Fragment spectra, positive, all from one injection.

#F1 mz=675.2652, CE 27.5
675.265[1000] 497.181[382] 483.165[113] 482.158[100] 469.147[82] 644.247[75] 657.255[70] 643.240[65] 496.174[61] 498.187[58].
Candidate ion formulas, none certain: C35H39N4O10+ 0.17. Losses from the precursor: H2O to 657.255, CH4O to 643.240.

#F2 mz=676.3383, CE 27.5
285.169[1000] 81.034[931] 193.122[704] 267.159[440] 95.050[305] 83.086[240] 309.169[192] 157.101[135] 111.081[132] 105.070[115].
Candidate ion formulas, none certain: C28H54NO17+ 0.87. Assuming C28H54NO17+: assigned ions: 309.169 C17H25O5+, 285.169 C15H25O5+, 267.159 C15H23O4+, 193.122 C12H17O2+, 157.101 C12H13+, 111.081 C7H11O+, 105.070 C8H9+, 95.050 C6H7O+, 83.086 C6H11+, 81.034 C5H5O+.

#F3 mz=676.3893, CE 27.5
479.300[1000] [C27H43O7+] 269.174[695] [C15H25O4+] 461.289[650] 81.070[603] [C6H9+] 81.034[552] [C5H5O+] 211.133[497] [C12H19O3+] 93.070[453] [C7H9+] 67.055[441] [C5H7+] 79.055[421] [C6H7+] 285.169[418] [C15H25O5+].
Ion C33H58NO13+, likely [M+NH4]+ of C33H54O13; structure open.

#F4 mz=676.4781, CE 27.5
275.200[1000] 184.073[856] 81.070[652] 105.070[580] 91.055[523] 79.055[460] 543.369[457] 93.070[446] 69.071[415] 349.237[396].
Candidate ion formulas, none certain: C39H66NO8+ 0.85. The first would be C39H65NO8 as [M+H]+. Assuming C39H66NO8+: fragment formulas: 543.369 C33H51O6+, 349.237 C21H33O4+, 275.200 C18H27O2+, 105.070 C8H9+, 93.070 C7H9+, 91.055 C7H7+, 81.070 C6H9+, 79.055 C6H7+, 69.071 C5H9+.

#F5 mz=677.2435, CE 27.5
153.018[1000] [C7H5O4+] 171.029[180] [C7H7O5+] 109.101[89] [C8H13+] 135.117[86] [C10H15+] 127.039[79] [C6H7O3+] 97.029[73] [C5H5O2+] 143.034[58] [C6H7O4+] 297.060[55] [C13H13O8+] 193.159[54] [C13H21O+] 79.018[39].
Ion C33H41O15+, likely [M+H]+ of C33H40O15; structure open.

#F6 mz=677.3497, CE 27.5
677.350[1000] [C34H54NaO12+ (precursor)] 81.071[80] [C6H9+] 453.209[80] [C21H34NaO9+] 465.209[71] [C22H34NaO9+] 67.055[66] [C5H7+] 93.070[64] [C7H9+] 79.055[62] [C6H7+] 85.029[42] [C4H5O2+] 91.055[42] [C7H7+] 97.029[38] [C5H5O2+].
Tentative composition C34H54NaO12+.

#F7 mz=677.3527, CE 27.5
411.289[1000] [C27H39O3+] 301.180[520] [C19H25O3+] 122.097[431] 429.300[279] [C27H41O4+] 184.073[223] [C9H12O4+•] 287.066[194] 283.170[135] [C19H23O2+] 145.101[111] [C11H13+] 69.071[96] [C5H9+] 109.101[93] [C8H13+].
Tentative composition C36H53O12+.

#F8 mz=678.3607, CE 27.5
184.073[1000] [C5H15NO4P+] 86.097[330] [C5H12N+] 125.000[222] [C2H6O4P+] 678.360[77] [C32H57NO12P+ (precursor)] 60.082[67] [C3H10N+] 71.074[36] 98.984[36] 104.107[28] 122.096[11] 185.077[10].
Tentative composition C32H57NO12P+.

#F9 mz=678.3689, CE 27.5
255.159[1000] [C14H23O4+] 481.278[941] 135.117[630] [C10H15+] 67.055[617] [C5H7+] 93.070[581] [C7H9+] 79.055[580] [C6H7+] 301.164[379] [C15H25O6+] 107.086[368] [C8H11+] 81.070[362] [C6H9+] 91.055[304] [C7H7+].
Tentatively the lipid MGDG 23:4;O4 (C32H52O14, [M+NH4]+).

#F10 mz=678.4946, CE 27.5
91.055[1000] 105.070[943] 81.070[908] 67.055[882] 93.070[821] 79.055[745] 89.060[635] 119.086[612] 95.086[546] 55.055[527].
Candidate ion formulas, none certain: C39H68NO8+ 0.75. The first would be C39H67NO8 as [M+H]+. Assuming C39H68NO8+: assigned ions: 119.086 C9H11+, 105.070 C8H9+, 95.086 C7H11+, 93.070 C7H9+, 91.055 C7H7+, 81.070 C6H9+, 79.055 C6H7+, 67.055 C5H7+, 55.055 C4H7+.

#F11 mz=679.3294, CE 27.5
679.329[1000] [C33H52NaO13+ (precursor)] 81.034[105] [C5H5O+] 469.204[87] [C21H34NaO10+] 85.029[71] [C4H5O2+] 67.055[61] [C5H7+] 91.055[57] [C7H7+] 451.194[55] [C21H32NaO9+] 61.029[53] [C2H5O2+] 81.071[49] [C6H9+] 79.055[41] [C6H7+].
Tentative composition C33H52NaO13+.

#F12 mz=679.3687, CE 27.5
395.294[1000] [C27H39O2+] 413.304[829] [C27H41O3+] 95.086[343] [C7H11+] 109.101[289] [C8H13+] 285.185[284] [C19H25O2+] 286.192[239] [C19H26O2+•] 431.316[234] [C27H43O4+] 107.086[231] [C8H11+] 93.070[192] [C7H9+] 121.101[192] [C9H13+].
Tentative composition C36H55O12+. Class: Steroids and steroid derivatives.

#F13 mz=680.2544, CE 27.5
153.018[1000] [C7H5O4+] 163.075[243] [C10H11O2+] 131.049[229] [C9H7O+] 137.060[163] [C8H9O2+] 103.055[117] [C8H7+] 359.112[103] [C19H19O7+] 483.164[94] [C26H27O9+] 100.112[53] 143.034[53] [C6H7O4+] 161.059[44] [C10H9O2+].
Tentative composition C32H42NO15+.

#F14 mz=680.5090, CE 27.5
81.071[1000] [C6H9+] 67.055[933] [C5H7+] 93.070[743] [C7H9+] 79.055[733] [C6H7+] 95.086[692] [C7H11+] 335.256[578] 91.055[507] [C7H7+] 107.086[462] [C8H11+] 119.086[441] [C9H11+] 105.070[401] [C8H9+].
Tentative composition C39H70NO8+.

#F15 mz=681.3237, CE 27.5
681.323[1000] [C36H50NaO11+ (precursor)] 469.185[20] 487.186[16] 67.055[13] [C5H7+] 79.055[10] [C6H7+] 91.055[10] [C7H7+] 93.071[10] [C7H9+] 105.070[10] [C8H9+] 133.102[9] [C10H13+] 269.105[9].
Tentative composition C36H50NaO11+.

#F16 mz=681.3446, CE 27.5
681.345[1000] [C33H54NaO13+ (precursor)] 469.205[86] [C21H34NaO10+] 453.209[47] [C21H34NaO9+] 61.029[41] [C2H5O2+] 81.071[38] [C6H9+] 85.029[38] [C4H5O2+] 97.029[33] [C5H5O2+] 81.034[30] [C5H5O+] 67.055[29] [C5H7+] 73.029[27] [C3H5O2+].
Ion C33H54NaO13+, likely [M+Na]+ of C33H54O13; structure open.

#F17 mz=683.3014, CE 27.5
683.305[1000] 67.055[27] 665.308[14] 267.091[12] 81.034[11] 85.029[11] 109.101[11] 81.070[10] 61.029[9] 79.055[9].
Small ions: 109.101 C8H13+, 85.029 C4H5O2+, 81.070 C6H9+, 81.034 C5H5O+, 79.055 C6H7+.

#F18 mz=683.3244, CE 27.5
683.324[1000] [C32H52NaO14+ (precursor)] 455.187[92] 469.204[56] [C21H34NaO10+] 85.029[50] [C4H5O2+] 133.101[48] [C10H13+] 61.029[37] [C2H5O2+] 81.071[32] [C6H9+] 67.055[31] [C5H7+] 97.029[31] [C5H5O2+] 91.055[29] [C7H7+].
Ion C32H52NaO14+, likely [M+Na]+ of C32H52O14; structure open.

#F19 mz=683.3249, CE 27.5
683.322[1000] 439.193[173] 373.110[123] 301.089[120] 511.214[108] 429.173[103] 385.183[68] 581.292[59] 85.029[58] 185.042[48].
Small ions: 85.029 C4H5O2+.

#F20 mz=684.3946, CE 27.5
487.305[1000] [C29H43O6+] 281.174[490] [C16H25O4+] 93.070[378] [C7H9+] 79.055[364] [C6H7+] 91.055[293] [C7H7+] 67.055[250] [C5H7+] 207.138[226] [C13H19O2+] 147.117[219] [C11H15+] 105.070[218] [C8H9+] 81.071[183] [C6H9+].
Ion C35H58NO12+, likely [M+NH4]+ of C35H54O12; structure open.

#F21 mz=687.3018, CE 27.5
655.275[1000] [C36H39N4O8+ (loss of CH4O)] 627.280[279] [C35H39N4O7+ (loss of C2H4O2)] 609.271[130] [C35H37N4O6+ (loss of C2H6O3)] 237.138[128] [C16H17N2+] 265.132[80] 656.279[70] 325.154[68] [C19H21N2O3+] 238.146[61] 687.299[57] [C37H43N4O9+ (precursor)] 209.108[55] [C14H13N2+].
Ion C37H43N4O9+, likely [M+H]+ of C37H42N4O9; structure open. Class: Tetrapyrroles and derivatives.

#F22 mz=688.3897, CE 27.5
473.290[1000] 491.300[828] [C28H43O7+] 281.174[705] [C16H25O4+] 79.055[695] [C6H7+] 91.055[651] [C7H7+] 93.070[630] [C7H9+] 81.034[599] [C5H5O+] 81.071[510] [C6H9+] 67.055[474] [C5H7+] 105.070[458] [C8H9+].
Ion C34H58NO13+, likely [M+NH4]+ of C34H54O13; structure open.

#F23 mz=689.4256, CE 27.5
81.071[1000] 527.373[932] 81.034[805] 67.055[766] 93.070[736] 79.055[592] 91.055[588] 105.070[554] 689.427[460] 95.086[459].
Candidate ion formulas, none certain: C39H61O10+ 0.55. The first would be C39H60O10 as [M+H]+. Assuming C39H61O10+: peaks explained: 527.373 C33H51O5+, 105.070 C8H9+, 95.086 C7H11+, 93.070 C7H9+, 91.055 C7H7+, 81.071 C6H9+, 81.034 C5H5O+, 79.055 C6H7+, 67.055 C5H7+. Losses from the precursor: C6H10O5 to 527.373.

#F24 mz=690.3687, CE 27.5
493.279[1000] [C27H41O8+] 283.153[484] [C15H23O5+] 211.132[437] [C12H19O3+] 81.034[402] [C5H5O+] 285.169[372] [C15H25O5+] 193.122[293] [C12H17O2+] 81.071[229] [C6H9+] 105.070[202] [C8H9+] 83.086[201] [C6H11+] 79.055[191] [C6H7+].
Tentatively the lipid MGDG 24:5;O4 (C33H52O14, [M+NH4]+).

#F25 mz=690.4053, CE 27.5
461.289[1000] 67.055[513] [C5H7+] 93.070[353] [C7H9+] 79.055[339] [C6H7+] 91.055[336] [C7H7+] 435.273[325] [C25H39O6+] 109.101[298] [C8H13+] 81.071[262] [C6H9+] 493.321[196] [C31H43NO4+•] 119.086[187] [C9H11+].
Ion C34H60NO13+, likely [M+NH4]+ of C34H56O13; structure open.

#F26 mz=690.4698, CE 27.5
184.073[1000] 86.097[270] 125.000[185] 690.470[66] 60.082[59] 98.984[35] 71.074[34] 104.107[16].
Candidate ion formulas, none certain: C36H69NO9P+ 0.71. The first would be C36H68NO9P as [M+H]+. Assuming C36H69NO9P+: main product ions: 184.073 C5H15NO4P+, 125.000 C2H6O4P+, 86.097 C5H12N+, 60.082 C3H10N+.

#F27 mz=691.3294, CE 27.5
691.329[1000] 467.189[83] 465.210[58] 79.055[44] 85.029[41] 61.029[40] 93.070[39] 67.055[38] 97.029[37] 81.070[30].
Candidate ion formulas, none certain: C40H51O8S+ 0.27; C34H52NaO13+ 0.11. Small ions: 97.029 C5H5O2+, 93.070 C7H9+, 85.029 C4H5O2+, 81.070 C6H9+, 79.055 C6H7+.

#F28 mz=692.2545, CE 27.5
177.091[1000] [C11H13O2+] 163.075[415] [C10H11O2+] 153.018[267] [C7H5O4+] 221.117[204] [C13H17O3+] 137.060[192] [C8H9O2+] 131.049[165] [C9H7O+] 103.055[71] [C8H7+] 151.075[52] [C9H11O2+] 343.154[34] 311.127[29].
Tentative composition C33H42NO15+.

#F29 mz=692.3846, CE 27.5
495.294[1000] [C27H43O8+] 81.034[921] [C5H5O+] 285.169[701] [C15H25O5+] 211.133[686] [C12H19O3+] 193.122[631] [C12H17O2+] 85.029[407] [C4H5O2+] 91.055[379] [C7H7+] 477.283[360] 267.159[334] [C15H23O4+] 105.070[331] [C8H9+].
Tentatively the lipid MGDG 24:4;O4 (C33H54O14, [M+NH4]+).

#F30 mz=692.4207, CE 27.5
463.305[1000] 81.071[930] [C6H9+] 67.055[682] [C5H7+] 437.290[457] [C25H41O6+] 93.070[426] [C7H9+] 495.335[320] [C31H45NO4+•] 79.055[278] [C6H7+] 107.086[258] [C8H11+] 269.174[248] [C15H25O4+] 91.055[232] [C7H7+].
Tentative composition C34H62NO13+.

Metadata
Organism listed for the study: Stachyurus yunnanensis
Acquired on: Q Exactive
Dataset: Reference metabolome of Stachyurus yunnanensis, several tissues, redundant spectra removed
